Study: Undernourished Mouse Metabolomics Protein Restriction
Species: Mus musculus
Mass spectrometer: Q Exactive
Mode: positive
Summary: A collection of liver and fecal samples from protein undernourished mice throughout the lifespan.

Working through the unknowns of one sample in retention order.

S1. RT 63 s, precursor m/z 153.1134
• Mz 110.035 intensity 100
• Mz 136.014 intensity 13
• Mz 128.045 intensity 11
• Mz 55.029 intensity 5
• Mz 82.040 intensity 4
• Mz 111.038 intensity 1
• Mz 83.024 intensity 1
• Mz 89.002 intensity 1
The ion is C7H13N4+. A better scan would help confirm this.

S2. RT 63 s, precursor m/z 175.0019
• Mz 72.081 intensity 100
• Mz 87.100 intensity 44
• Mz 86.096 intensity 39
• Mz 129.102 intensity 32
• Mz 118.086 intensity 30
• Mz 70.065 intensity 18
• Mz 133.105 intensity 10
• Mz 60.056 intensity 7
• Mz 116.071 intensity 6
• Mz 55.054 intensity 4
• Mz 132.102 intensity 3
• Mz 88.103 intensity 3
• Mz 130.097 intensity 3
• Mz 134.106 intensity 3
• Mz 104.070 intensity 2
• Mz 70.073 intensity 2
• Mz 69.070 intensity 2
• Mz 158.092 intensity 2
No formula scored well. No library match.

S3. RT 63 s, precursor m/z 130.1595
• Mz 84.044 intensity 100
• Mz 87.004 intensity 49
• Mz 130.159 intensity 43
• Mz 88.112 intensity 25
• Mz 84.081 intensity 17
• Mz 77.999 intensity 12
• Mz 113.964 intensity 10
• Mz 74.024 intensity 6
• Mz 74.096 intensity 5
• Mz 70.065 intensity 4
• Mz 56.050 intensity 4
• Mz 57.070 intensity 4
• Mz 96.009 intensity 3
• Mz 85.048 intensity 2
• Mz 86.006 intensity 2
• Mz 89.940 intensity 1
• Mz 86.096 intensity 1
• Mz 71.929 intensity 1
The ion is C8H20N+. A better scan would help confirm this. Some main peaks are unassigned, so the spectrum may be mixed.
